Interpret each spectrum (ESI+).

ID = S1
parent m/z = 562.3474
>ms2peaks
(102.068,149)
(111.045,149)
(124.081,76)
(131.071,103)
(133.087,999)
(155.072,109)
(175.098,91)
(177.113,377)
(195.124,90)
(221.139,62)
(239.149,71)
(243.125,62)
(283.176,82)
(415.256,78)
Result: Fragments with one fitting formula: 133.087 C6H13O3+, 131.071 C6H11O3+, 111.045 C6H7O2+. Formula: undetermined. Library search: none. It comes off at 152 s.

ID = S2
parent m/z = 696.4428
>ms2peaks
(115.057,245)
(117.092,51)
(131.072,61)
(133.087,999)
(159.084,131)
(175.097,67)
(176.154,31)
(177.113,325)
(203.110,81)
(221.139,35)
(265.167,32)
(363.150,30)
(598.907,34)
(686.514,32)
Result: [M+NH4]+ of C30H62O16; best candidate, uncertain: HO-PEG15-OH, OCCOCCOCCOCCOCCOCCOCCOCCOCCOCCOCCOCCOCCOCCOCCO. Estimated probability 0.58. It comes off at 157 s.
Peak assignments: 177.113 C8H17O4+; 175.097 C8H15O4+; 133.087 C6H13O3+; 131.072 C6H11O3+; 117.092 C6H13O2+
Structure candidates for C30H62O16 [M+NH4]+, most likely first: 0.58 HO-PEG15-OH, OCCOCCOCCOCCOCCOCCOCCOCCOCCOCCOCCOCCOCCOCCOCCO; 0.42 none of these

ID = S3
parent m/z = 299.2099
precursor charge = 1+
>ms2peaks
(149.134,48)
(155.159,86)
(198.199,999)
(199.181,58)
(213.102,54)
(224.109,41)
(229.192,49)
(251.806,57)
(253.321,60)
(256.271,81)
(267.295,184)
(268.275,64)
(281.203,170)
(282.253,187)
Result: Formula candidates: C14H27N4O3+ (28% of fragment height). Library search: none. It comes off at 164 s.

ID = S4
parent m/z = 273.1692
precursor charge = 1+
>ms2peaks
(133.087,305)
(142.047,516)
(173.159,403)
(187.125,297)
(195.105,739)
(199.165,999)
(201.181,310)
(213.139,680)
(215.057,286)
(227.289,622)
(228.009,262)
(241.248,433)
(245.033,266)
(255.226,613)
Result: Fragments with one fitting formula: 133.087 C6H13O3+. Formula: undetermined. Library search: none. It comes off at 168 s.

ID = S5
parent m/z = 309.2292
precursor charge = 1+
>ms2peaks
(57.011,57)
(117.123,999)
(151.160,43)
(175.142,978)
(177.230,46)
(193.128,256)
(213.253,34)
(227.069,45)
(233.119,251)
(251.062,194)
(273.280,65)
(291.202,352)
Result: Tentative composition C15H33O6+. A better scan would help confirm this. Much of the strong signal is not assigned to this ion. It comes off at 181 s.

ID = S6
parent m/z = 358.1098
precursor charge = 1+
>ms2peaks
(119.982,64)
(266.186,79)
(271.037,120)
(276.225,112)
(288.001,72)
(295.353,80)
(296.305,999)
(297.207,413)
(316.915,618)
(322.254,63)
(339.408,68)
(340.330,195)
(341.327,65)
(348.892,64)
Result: Tentative composition C16H22Cl2N3O2+. A better scan would help confirm this. Much of the strong signal is not assigned to this ion. It comes off at 182 s.

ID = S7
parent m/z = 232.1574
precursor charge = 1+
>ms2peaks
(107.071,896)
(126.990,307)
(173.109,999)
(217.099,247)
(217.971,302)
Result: Fragments with one fitting formula: 173.109 C11H13N2+. Formula: undetermined. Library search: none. It comes off at 186 s.

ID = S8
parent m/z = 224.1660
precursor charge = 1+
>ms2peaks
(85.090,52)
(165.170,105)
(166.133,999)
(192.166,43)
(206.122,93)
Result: Tentative composition C13H22NO2+. Much of the strong signal is not assigned to this ion. It comes off at 203 s.

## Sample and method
Source: Homo sapiens
Instrument: LTQ Orbitrap Velos
Preparation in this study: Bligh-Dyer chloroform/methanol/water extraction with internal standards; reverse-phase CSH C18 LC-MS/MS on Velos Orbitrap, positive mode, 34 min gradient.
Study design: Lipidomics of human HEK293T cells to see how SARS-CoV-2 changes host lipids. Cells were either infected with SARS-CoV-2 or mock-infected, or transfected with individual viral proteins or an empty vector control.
Time: 48 h
Material: cells
Treatment: viral protein NSP7 plasmid
Strain: HEK293T
Dataset: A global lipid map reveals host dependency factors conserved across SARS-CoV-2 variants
